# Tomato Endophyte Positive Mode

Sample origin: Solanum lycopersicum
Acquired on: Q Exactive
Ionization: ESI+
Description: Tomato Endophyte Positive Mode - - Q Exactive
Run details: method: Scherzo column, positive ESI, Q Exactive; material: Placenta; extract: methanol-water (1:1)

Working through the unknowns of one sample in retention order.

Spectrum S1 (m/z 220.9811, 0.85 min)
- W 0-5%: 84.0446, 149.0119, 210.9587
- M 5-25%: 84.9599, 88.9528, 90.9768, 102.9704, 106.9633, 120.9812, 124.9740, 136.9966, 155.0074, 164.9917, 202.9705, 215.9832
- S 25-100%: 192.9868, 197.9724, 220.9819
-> Reads as inorganic or metal-containing ion. (p = 0.65)

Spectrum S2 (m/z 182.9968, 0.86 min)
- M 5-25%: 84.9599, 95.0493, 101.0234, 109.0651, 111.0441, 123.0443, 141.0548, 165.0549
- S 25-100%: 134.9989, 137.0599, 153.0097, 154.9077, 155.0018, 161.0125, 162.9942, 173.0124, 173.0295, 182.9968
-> Reads as calcium adduct ion (CaC6H7O4+). This scan alone may not settle the call. (p = 0.83)

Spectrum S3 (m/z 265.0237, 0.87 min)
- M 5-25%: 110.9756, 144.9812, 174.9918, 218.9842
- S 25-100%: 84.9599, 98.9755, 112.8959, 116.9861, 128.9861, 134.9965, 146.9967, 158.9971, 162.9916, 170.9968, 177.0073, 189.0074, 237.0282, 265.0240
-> Reads as calcium adduct ion (CaC7H13O8+). (p = 0.97)

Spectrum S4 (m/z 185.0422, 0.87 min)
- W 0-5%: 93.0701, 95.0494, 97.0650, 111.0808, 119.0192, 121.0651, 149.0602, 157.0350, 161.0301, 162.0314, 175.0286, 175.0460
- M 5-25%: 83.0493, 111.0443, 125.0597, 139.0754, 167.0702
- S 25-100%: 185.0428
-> Ion formula probably C6H10NaO5+. This scan alone may not settle the call.

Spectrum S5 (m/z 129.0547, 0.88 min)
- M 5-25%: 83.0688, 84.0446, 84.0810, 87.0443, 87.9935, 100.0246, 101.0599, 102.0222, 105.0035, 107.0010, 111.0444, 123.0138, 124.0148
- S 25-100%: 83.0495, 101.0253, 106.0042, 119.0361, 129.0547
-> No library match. Formula: undetermined. Neutral losses: H2O to 111.0444, CO to 101.0599, C2H2O to 87.0443, CH2O2 to 83.0495. By mass alone: 111.0444 C6H7O2+, 101.0599 C5H9O2+, 87.0443 C4H7O2+, 84.0446 C4H6NO+, 83.0495 C5H7O+. Commonly read as 84.0446 (glutamate or glutamine fragment), though other structures fit.

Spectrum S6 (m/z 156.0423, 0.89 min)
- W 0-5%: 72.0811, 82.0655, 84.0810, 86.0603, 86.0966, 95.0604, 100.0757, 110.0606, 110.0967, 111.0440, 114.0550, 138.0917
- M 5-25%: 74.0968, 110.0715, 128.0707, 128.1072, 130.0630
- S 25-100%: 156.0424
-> Ion formula probably C5H11KNO2+. Another ion of the same compound would help confirm this.

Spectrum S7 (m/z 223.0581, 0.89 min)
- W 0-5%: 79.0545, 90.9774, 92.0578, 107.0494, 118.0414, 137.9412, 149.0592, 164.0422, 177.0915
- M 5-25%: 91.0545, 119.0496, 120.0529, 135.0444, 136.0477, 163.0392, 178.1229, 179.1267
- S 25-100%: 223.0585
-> Ion formula probably C9H12NaO5+. Another ion of the same compound would help confirm this. (p = 0.81).
Peak formulas, by exact mass: 79.0545 = C6H7+ loss of C3H5NaO5; 91.0545 = C7H7+ loss of C2H5NaO5; 107.0494 = C7H7O+ loss of C2H5NaO4; 118.0414 = C8H6O+•; 119.0496 = C8H7O+ loss of CH5NaO4; 135.0444 = C8H7O2+ loss of CH5NaO3; 149.0592 = C9H9O2+ loss of H3NaO3; 163.0392 = C9H7O3+ loss of H5NaO2; 223.0585 = precursor

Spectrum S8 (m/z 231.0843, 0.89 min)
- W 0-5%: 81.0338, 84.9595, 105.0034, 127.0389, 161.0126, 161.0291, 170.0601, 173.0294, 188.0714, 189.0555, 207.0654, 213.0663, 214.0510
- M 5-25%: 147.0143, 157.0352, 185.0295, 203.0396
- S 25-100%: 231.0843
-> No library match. Formula: undetermined. By mass alone: 81.0338 C5H5O+.

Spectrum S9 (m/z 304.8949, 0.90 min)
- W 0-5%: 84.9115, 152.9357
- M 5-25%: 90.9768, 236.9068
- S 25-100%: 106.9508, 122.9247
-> Reads as inorganic or metal-containing ion. (p = 0.80)

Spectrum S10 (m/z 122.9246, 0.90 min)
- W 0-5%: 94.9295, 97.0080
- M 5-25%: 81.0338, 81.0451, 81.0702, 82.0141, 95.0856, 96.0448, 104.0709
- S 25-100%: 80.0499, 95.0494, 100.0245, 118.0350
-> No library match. Formula: undetermined.

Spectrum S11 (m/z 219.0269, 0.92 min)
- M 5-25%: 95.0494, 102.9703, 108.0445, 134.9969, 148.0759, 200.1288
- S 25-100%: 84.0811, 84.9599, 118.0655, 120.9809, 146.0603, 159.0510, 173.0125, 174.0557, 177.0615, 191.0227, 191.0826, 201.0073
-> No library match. Formula: undetermined. By mass alone: 95.0494 C6H7O+.

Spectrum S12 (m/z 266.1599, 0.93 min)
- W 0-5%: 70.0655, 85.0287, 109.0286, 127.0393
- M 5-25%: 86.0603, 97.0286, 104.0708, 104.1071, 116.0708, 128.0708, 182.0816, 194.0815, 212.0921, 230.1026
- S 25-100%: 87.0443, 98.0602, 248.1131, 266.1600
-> Composition C11H24NO6+; not identified further.

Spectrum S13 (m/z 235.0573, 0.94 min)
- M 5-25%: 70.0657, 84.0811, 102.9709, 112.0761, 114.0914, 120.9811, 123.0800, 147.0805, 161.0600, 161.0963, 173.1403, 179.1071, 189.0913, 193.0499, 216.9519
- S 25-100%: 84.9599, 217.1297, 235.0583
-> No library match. Formula: undetermined.

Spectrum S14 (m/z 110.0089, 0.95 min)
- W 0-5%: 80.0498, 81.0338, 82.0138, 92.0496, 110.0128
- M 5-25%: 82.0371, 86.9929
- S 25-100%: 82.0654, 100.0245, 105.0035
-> Reads as magnesium adduct ion (MgC3H4NO2+). (p = 0.96)

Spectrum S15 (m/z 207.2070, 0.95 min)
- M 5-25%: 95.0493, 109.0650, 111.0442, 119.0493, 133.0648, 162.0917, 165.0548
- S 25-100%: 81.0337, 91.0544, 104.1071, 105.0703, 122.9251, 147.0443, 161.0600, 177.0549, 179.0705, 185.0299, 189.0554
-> Ion formula probably C10H27N2O2+. This scan alone may not settle the call.
